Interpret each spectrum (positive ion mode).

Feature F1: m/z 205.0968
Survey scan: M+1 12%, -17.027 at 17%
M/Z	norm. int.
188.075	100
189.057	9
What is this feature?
Best ion formula, uncertain: C11H13N2O2+. Some main peaks are unassigned, so the spectrum may be mixed. It comes off at 1034 s. CE 35.

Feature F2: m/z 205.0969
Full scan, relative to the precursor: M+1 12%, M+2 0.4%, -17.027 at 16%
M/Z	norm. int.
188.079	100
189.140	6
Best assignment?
Best ion formula, uncertain: C11H13N2O2+. This scan alone may not settle the call. Some main peaks are unassigned, so the spectrum may be mixed. It comes off at 1038 s. CE 35.

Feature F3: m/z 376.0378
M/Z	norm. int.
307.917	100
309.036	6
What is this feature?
Best ion formula, uncertain: C15H17Cl3N3O2+. This scan alone may not settle the call. Some main peaks are unassigned, so the spectrum may be mixed. It comes off at 1040 s. CE 35.

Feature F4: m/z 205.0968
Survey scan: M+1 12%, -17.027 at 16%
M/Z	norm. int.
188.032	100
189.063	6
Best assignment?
Best ion formula, uncertain: C11H13N2O2+. This scan alone may not settle the call. Some main peaks are unassigned, so the spectrum may be mixed. It comes off at 1037 s. CE 35.

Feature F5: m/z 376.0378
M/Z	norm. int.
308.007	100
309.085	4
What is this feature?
Best ion formula, uncertain: C15H17Cl3N3O2+. This scan alone may not settle the call. Some main peaks are unassigned, so the spectrum may be mixed. It comes off at 1037 s. CE 35.

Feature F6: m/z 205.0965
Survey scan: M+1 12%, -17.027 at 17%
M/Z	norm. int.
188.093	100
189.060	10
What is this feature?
Best ion formula, uncertain: C11H13N2O2+. This scan alone may not settle the call. It comes off at 1036 s. CE 35.

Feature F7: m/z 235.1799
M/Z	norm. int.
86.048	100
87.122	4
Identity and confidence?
Best ion formula, uncertain: C14H23N2O+. It comes off at 1035 s. CE 35.

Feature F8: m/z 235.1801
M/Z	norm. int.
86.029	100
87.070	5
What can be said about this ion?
Best ion formula, uncertain: C14H23N2O+. Some main peaks are unassigned, so the spectrum may be mixed. It comes off at 1051 s. CE 35.

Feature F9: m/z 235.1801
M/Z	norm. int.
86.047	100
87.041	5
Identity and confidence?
Best ion formula, uncertain: C14H23N2O+. It comes off at 1044 s. CE 35.

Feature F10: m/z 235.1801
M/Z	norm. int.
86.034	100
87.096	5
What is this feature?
Best ion formula, uncertain: C14H23N2O+. Some main peaks are unassigned, so the spectrum may be mixed. It comes off at 1046 s. CE 35.

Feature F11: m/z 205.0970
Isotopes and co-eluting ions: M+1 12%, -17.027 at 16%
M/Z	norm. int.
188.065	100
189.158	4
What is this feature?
Ion formula C11H13N2O2+; adduct and structure open. This scan alone may not settle the call. Some main peaks are unassigned, so the spectrum may be mixed. It comes off at 1040 s. CE 35.

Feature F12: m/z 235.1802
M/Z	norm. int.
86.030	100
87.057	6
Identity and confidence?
Best ion formula, uncertain: C14H23N2O+. Some main peaks are unassigned, so the spectrum may be mixed. It comes off at 1041 s. CE 35.

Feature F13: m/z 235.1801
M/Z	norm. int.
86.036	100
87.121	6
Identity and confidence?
Best ion formula, uncertain: C14H23N2O+. Some main peaks are unassigned, so the spectrum may be mixed. It comes off at 1049 s. CE 35.

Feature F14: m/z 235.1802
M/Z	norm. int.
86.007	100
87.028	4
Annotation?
Best ion formula, uncertain: C14H23N2O+. Some main peaks are unassigned, so the spectrum may be mixed. It comes off at 1056 s. CE 35.

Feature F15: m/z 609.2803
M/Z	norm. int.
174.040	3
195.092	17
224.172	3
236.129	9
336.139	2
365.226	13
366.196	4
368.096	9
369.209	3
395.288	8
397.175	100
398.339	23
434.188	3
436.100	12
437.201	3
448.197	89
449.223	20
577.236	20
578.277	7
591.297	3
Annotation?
[M+H]+ of C33H40N2O9; best candidate, uncertain: Reserpine, COC(=O)C1C2CC3c4[nH]c5cc(OC)ccc5c4CCN3CC2CC(OC(=O)c2cc(OC)c(OC)c(OC)c2)C1OC. This scan alone may not settle the call. It comes off at 1058 s. CE 35.
Possible structures for C33H40N2O9 [M+H]+ (probability): 58% Reserpine, COC(=O)C1C2CC3c4[nH]c5cc(OC)ccc5c4CCN3CC2CC(OC(=O)c2cc(OC)c(OC)c(OC)c2)C1OC | 8% Methoserpidine, COC(=O)C1C2CC3c4[nH]c5ccc(OC)cc5c4CCN3CC2CC(OC(=O)c2cc(OC)c(OC)c(OC)c2)C1OC | 34% none of these
Annotated peaks: 195.092 = C13H11N2+ | 236.129 = C13H18NO3+ | 368.096 = C16H18NO9+ | 397.175 = C22H25N2O5+ | 436.100 = C23H18NO8+ | 448.197 = C23H30NO8+ | 449.223 = C30H29N2O2+

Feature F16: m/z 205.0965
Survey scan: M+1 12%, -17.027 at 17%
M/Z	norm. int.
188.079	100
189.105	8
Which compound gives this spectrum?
Best ion formula, uncertain: C11H13N2O2+. This scan alone may not settle the call. Some main peaks are unassigned, so the spectrum may be mixed. It comes off at 1035 s. CE 35.

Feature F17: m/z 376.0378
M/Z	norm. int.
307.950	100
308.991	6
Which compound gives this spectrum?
Likely inorganic or metal-containing ion. This scan alone may not settle the call. It comes off at 1061 s. CE 35.

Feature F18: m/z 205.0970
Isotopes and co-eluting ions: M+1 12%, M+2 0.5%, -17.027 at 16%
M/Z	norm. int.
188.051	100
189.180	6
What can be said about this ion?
Ion formula C11H13N2O2+; adduct and structure open. This scan alone may not settle the call. Some main peaks are unassigned, so the spectrum may be mixed. It comes off at 1042 s. CE 35.

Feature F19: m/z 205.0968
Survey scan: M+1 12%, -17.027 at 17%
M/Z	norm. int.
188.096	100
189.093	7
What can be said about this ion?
Best ion formula, uncertain: C11H13N2O2+. It comes off at 1034 s. CE 35.

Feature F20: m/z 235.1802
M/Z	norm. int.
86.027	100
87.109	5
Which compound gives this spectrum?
Best ion formula, uncertain: C14H23N2O+. Some main peaks are unassigned, so the spectrum may be mixed. It comes off at 1040 s. CE 35.

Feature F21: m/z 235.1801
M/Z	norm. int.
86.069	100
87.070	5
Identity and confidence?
Best ion formula, uncertain: C14H23N2O+. Some main peaks are unassigned, so the spectrum may be mixed. It comes off at 1048 s. CE 35.

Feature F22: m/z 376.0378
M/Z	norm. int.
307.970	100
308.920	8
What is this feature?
Best ion formula, uncertain: C15H17Cl3N3O2+. This scan alone may not settle the call. Some main peaks are unassigned, so the spectrum may be mixed. It comes off at 1039 s. CE 35.

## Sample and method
Species named by the depositors: Cucurbita maxima
Mass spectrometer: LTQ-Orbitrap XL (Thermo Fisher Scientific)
Sample: isolate: KDRI2022_SE67_CM0001; organism: Cucurbita maxima; treatment: raw; tissue: fruit
Project: LC-MS analysis of boiled squash
